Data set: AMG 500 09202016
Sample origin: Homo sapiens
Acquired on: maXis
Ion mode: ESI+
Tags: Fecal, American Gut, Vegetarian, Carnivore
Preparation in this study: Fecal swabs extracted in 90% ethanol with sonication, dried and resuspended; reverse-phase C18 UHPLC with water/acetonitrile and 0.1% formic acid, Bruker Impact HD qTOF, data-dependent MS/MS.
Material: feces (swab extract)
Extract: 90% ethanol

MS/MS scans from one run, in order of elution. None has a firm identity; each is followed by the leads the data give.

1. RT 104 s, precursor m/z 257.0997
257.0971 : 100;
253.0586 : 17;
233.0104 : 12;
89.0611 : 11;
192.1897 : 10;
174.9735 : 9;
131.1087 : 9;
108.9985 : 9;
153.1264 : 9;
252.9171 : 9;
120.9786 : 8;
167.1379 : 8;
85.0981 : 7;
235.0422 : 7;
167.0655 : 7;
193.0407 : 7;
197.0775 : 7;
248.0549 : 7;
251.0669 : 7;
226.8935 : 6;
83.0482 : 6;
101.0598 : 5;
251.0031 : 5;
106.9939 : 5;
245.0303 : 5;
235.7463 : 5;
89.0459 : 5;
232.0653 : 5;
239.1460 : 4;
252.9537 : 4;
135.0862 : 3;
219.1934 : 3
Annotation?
Neutral losses: C2H4O2 to 197.0775. Low-mass fragments fit 101.0598 C5H9O2+. No confident formula. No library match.

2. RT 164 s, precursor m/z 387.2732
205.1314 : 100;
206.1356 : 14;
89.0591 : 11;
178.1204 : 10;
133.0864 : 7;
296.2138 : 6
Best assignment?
Best ion formula, uncertain: C20H36N4NaO2+. This scan alone may not settle the call. Estimated probability 0.81.
Fragment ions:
205.1314 C12H17N2O+ (loss of C8H19N2NaO)

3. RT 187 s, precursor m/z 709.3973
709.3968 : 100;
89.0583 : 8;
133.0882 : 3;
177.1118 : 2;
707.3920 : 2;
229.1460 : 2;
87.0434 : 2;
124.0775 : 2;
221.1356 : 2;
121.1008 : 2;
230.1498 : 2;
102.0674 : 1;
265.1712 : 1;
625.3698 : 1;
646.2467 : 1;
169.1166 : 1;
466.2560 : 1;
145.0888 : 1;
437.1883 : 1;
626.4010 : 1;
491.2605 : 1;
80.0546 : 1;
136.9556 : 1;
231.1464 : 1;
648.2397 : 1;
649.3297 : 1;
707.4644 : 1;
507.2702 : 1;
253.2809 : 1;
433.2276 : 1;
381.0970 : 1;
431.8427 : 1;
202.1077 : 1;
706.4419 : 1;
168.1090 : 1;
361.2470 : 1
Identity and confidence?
Low-mass fragments fit 121.1008 C9H13+, 89.0583 C4H9O2+, 87.0434 C4H7O2+. Often a marker: 89.0583 (polyethylene glycol unit); isomers are possible. No confident formula. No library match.

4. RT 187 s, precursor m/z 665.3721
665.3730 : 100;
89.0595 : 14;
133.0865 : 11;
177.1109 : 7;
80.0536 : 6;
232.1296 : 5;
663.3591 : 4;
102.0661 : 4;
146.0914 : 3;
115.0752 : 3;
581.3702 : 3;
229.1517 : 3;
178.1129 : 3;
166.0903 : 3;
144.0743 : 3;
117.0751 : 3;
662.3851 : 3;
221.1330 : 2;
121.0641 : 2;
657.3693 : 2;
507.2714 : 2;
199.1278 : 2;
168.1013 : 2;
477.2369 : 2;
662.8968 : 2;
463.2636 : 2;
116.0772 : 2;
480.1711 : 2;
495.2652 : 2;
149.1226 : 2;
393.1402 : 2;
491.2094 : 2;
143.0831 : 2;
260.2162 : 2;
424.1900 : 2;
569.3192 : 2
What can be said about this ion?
Low-mass fragments fit 115.0752 C6H11O2+, 89.0595 C4H9O2+. Often a marker: 89.0595 (polyethylene glycol unit); isomers are possible. No confident formula. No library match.

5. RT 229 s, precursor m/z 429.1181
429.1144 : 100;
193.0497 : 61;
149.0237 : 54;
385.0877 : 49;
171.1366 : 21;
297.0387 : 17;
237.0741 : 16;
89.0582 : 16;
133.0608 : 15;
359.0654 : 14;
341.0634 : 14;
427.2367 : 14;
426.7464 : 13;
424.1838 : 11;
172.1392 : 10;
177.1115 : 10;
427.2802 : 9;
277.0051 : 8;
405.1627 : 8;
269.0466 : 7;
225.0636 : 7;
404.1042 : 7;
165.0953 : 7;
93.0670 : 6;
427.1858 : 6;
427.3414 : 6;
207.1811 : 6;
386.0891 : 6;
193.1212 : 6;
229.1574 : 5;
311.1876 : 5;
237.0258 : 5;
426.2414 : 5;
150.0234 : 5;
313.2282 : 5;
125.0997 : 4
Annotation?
Best ion formula, uncertain: C22H21O9+.

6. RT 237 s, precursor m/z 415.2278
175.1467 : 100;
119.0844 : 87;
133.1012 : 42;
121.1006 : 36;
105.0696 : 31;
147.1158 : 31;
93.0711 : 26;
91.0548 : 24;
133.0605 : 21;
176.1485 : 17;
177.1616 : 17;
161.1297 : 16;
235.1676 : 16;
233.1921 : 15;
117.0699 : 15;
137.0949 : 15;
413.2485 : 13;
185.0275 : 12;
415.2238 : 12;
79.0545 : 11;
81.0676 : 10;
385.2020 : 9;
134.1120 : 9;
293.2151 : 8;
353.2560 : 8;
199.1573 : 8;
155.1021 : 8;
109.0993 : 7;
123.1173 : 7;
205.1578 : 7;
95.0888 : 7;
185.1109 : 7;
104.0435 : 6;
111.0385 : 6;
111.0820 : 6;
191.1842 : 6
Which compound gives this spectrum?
Low-mass fragments fit 147.1158 C11H15+, 133.1012 C10H13+, 121.1006 C9H13+, 119.0844 C9H11+, 117.0699 C9H9+, 105.0696 C8H9+, 79.0545 C6H7+. No confident formula. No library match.

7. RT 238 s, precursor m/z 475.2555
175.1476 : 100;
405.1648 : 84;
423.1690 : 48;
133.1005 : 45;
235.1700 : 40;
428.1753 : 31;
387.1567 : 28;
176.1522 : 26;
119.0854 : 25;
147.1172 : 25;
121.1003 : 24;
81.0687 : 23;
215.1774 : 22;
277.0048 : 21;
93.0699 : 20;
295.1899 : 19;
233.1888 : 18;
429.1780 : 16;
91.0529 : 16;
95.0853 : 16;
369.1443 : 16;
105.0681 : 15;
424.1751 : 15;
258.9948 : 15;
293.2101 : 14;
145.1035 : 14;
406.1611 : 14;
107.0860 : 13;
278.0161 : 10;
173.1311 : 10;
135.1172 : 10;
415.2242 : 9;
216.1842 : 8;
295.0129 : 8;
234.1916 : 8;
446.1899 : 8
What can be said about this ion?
Neutral losses: C6H12O6 to 295.1899. Low-mass fragments fit 173.1311 C13H17+, 133.1005 C10H13+, 121.1003 C9H13+, 119.0854 C9H11+, 95.0853 C7H11+, 93.0699 C7H9+. No confident formula. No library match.

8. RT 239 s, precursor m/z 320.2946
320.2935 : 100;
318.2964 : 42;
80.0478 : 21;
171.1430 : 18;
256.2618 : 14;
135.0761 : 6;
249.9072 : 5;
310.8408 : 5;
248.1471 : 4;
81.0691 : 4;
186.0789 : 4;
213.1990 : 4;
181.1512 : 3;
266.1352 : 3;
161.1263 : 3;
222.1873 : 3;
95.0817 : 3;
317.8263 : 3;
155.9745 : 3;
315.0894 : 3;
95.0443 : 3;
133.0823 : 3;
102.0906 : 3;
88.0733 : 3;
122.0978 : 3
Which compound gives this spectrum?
Best ion formula, uncertain: C21H38NO+. This scan alone may not settle the call.

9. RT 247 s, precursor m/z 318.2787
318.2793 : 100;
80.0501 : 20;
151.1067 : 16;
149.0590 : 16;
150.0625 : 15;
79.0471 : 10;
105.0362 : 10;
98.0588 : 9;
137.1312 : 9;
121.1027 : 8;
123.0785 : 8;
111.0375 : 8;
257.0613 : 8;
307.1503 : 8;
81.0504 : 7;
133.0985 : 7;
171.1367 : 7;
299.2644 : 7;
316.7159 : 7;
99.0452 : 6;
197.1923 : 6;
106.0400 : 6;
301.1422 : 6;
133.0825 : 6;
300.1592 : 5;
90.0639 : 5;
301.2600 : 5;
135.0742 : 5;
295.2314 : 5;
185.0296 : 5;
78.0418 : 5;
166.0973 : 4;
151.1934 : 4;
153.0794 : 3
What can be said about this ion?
Best ion formula, uncertain: C21H36NO+.

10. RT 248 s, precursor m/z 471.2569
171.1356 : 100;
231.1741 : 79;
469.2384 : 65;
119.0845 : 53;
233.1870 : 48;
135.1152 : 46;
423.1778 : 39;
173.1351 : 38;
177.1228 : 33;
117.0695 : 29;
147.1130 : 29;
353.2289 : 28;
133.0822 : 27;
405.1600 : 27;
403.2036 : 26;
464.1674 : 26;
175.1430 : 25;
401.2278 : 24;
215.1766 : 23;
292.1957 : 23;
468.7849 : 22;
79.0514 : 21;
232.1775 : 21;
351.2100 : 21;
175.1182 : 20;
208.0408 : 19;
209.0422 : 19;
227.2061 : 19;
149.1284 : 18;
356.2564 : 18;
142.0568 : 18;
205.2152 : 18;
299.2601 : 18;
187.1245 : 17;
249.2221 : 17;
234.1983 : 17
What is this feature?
Low-mass fragments fit 119.0845 C9H11+, 117.0695 C9H9+. No confident formula. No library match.

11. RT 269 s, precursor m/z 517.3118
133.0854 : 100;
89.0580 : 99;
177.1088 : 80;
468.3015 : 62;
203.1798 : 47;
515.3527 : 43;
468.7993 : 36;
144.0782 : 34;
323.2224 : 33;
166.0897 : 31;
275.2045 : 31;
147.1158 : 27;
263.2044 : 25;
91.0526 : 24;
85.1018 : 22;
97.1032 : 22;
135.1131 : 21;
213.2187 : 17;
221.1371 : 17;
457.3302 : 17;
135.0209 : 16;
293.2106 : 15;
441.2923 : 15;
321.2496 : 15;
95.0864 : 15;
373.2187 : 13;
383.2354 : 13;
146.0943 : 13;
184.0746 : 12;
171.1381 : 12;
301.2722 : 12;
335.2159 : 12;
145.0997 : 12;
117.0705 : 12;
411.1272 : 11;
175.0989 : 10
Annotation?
Low-mass fragments fit 147.1158 C11H15+, 145.0997 C11H13+, 89.0580 C4H9O2+, 85.1018 C6H13+. Often a marker: 89.0580 (polyethylene glycol unit); isomers are possible. No confident formula. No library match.

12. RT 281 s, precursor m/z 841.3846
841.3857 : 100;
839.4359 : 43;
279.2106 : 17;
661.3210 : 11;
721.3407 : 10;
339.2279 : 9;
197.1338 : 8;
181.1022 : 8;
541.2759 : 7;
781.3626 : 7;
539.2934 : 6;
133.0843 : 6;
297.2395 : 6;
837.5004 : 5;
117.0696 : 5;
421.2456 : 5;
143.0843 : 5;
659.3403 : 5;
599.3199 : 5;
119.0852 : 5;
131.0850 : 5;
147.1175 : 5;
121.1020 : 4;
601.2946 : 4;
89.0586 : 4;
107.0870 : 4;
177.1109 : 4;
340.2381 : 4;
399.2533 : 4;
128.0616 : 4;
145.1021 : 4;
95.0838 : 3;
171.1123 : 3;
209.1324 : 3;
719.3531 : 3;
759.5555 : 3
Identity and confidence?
Neutral losses: C2H4O2 to 781.3626, C6H12O6 to 661.3210. Low-mass fragments fit 143.0843 C11H11+, 131.0850 C10H11+, 119.0852 C9H11+, 117.0696 C9H9+, 89.0586 C4H9O2+. No confident formula. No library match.

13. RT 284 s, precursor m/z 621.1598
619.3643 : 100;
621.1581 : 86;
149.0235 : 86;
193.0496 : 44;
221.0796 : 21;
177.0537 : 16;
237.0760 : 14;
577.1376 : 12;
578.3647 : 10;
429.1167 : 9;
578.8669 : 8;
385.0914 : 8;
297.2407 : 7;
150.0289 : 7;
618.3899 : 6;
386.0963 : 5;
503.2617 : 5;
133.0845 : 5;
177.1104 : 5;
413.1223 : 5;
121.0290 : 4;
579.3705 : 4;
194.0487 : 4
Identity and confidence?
C32H29O13+; most likely C32H28O13 as [M+H]+. No structure assigned. Estimated probability 0.75.
Possible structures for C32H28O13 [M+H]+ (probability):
O=C1OCCOCCOC(=O)c2ccc(cc2)C(=O)OCCOC(=O)c2ccc(cc2)C(=O)OCCOC(=O)c2ccc1cc2: 44%
none of these: 56%
Fragment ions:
133.0845 C6H13O3+
149.0235 C8H5O3+
177.0537 C10H9O3+
177.1104 C8H17O4+
193.0496 C10H9O4+
221.0796 C12H13O4+
385.0914 C20H17O8+
413.1223 C22H21O8+
429.1167 C22H21O9+ (loss of C10H8O4)
621.1581 C32H29O13+ (precursor)

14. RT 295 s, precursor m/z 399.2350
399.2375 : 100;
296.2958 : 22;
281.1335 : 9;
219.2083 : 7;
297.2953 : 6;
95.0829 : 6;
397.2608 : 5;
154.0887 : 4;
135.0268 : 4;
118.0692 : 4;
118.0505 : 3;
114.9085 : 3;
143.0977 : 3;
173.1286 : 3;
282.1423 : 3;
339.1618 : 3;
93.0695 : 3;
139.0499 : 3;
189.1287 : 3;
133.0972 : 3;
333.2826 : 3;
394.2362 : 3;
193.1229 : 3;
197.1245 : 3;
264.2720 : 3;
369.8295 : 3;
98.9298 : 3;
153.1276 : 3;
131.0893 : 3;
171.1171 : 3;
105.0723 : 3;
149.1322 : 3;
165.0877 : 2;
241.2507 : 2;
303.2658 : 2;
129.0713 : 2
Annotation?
Low-mass fragments fit 149.1322 C11H17+, 93.0695 C7H9+. No confident formula. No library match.

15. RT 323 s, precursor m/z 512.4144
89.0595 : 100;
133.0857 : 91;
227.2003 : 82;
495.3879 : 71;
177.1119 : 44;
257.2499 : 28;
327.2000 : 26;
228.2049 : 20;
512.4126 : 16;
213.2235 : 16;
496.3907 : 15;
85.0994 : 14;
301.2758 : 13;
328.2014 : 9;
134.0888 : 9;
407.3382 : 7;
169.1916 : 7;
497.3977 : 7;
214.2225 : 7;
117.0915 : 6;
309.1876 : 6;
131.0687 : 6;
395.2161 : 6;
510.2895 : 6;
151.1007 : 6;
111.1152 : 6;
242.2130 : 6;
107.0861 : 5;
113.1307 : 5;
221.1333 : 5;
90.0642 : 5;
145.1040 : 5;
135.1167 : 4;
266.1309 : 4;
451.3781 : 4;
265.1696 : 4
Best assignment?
Tentatively Dodecylheptaglycol, CCCCCCCCCCCCOCCOCCOCCOCCOCCOCCOCCO or a related isomer (C26H54O8, [M+NH4]+). Class: Organooxygen compounds. Estimated probability 0.64.
Possible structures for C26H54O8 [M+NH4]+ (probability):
Dodecylheptaglycol, CCCCCCCCCCCCOCCOCCOCCOCCOCCOCCOCCO: 64%
none of these: 36%
Fragment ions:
85.0994 C6H13+
89.0595 C4H9O2+
111.1152 C8H15+
113.1307 C8H17+
131.0687 C6H11O3+
133.0857 C6H13O3+
135.1167 C10H15+
177.1119 C8H17O4+
227.2003 C14H27O2+
327.2000 C14H31O8+ (loss of C12H27N)
495.3879 C26H55O8+ (loss of NH3)
512.4126 C26H58NO8+ (precursor)

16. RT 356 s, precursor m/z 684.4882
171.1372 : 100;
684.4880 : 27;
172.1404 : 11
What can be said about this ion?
C34H70NO12+; most likely C34H66O12 as [M+NH4]+. No structure assigned. Estimated probability 0.82.
Possible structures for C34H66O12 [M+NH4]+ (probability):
CCCCCCCC(=O)OCCOCCOCCOCCOCCOCCOCCOCCOCCOC(=O)CCCCCCC: 46%
CCCCC(CC)C(=O)OCCOCCOCCOCCOCCOCCOCCOCCOCCOC(=O)C(CC)CCCC: 9%
CCCCCCCC(=O)OCCOCCOCCOCCOCCOCCOCCOCCOCCOC(=O)C(CC)CCCC: 4%
none of these: 41%
Fragment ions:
171.1372 C10H19O2+
684.4880 C34H70NO12+ (precursor)
